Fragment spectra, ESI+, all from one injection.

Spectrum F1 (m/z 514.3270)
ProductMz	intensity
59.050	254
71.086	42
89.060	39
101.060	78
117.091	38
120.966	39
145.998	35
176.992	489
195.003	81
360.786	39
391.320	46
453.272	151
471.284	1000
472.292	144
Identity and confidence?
A weak lead: LPE O-20:2, C25H50NO6P, [M+Na]+. Confidence 0.70. Elutes at 2359 s.

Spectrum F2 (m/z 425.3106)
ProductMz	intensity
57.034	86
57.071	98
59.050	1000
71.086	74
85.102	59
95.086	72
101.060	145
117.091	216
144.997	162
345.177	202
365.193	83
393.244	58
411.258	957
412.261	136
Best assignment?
[M+H]+ of C21H44O8; probably PPG (7), CC(O)COC(C)COC(C)COC(C)COC(C)COC(C)COC(C)CO or a near isomer. Confidence 0.85. Elutes at 2361 s.
Ranked candidates for C21H44O8 [M+H]+: PPG (7), CC(O)COC(C)COC(C)COC(C)COC(C)COC(C)COC(C)CO, p=33%; CC(O)COCC(C)OCC(C)OCC(C)OCC(C)OCC(C)OCC(C)O, p=6%; something else, p=61%

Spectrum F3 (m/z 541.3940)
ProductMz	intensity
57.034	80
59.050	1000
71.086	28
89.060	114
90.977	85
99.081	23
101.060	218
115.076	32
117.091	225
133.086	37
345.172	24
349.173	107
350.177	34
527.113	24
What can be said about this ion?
[M+H]+ of C27H56O10; best candidate, uncertain: PPG (9), CC(O)COC(C)COC(C)COC(C)COC(C)COC(C)COC(C)COC(C)COC(C)CO. Confidence 0.61. Elutes at 2361 s.
Ranked candidates for C27H56O10 [M+H]+: PPG (9), CC(O)COC(C)COC(C)COC(C)COC(C)COC(C)COC(C)COC(C)COC(C)CO, p=61%; something else, p=39%

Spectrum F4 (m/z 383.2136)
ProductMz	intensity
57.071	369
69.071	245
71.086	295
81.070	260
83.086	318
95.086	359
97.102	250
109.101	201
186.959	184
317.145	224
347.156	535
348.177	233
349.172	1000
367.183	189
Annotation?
Mass differences fit H2O + NH3 to 348.177. Low-mass fragments fit 109.101 C8H13+, 97.102 C7H13+, 95.086 C7H11+, 83.086 C6H11+, 81.070 C6H9+, 71.086 C5H11+, 69.071 C5H9+. Elutes at 2362 s.

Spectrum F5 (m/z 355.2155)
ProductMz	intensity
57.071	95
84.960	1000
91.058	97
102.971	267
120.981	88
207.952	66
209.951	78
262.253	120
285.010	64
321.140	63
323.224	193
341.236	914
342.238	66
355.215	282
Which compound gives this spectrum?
Not annotated. Elutes at 2362 s.

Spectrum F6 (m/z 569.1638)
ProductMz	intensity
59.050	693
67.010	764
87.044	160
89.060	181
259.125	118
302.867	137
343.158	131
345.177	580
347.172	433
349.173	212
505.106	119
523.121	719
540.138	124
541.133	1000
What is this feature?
Low-mass fragments fit 89.060 C4H9O2+, 87.044 C4H7O2+. Elutes at 2362 s.

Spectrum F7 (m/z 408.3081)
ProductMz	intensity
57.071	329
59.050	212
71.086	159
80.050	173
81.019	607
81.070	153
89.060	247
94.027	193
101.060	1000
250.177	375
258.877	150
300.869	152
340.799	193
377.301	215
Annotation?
Low-mass fragments fit 101.060 C5H9O2+, 89.060 C4H9O2+, 81.070 C6H9+, 80.050 C5H6N+, 71.086 C5H11+. Elutes at 2362 s.

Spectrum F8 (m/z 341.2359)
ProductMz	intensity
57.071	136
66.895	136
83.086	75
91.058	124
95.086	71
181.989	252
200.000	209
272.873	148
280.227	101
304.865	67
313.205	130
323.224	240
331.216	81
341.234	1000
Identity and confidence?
Mass differences fit C2H4 to 313.205. Low-mass fragments fit 95.086 C7H11+, 83.086 C6H11+. Elutes at 2363 s.

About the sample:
Organism or sample type: Bathymodiolus childressi
Instrument: Q Exactive
Preparation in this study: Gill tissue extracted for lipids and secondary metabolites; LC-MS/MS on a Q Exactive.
Material: gill tissue
Project: Bathymodiolus comp
Keywords: metabolomics
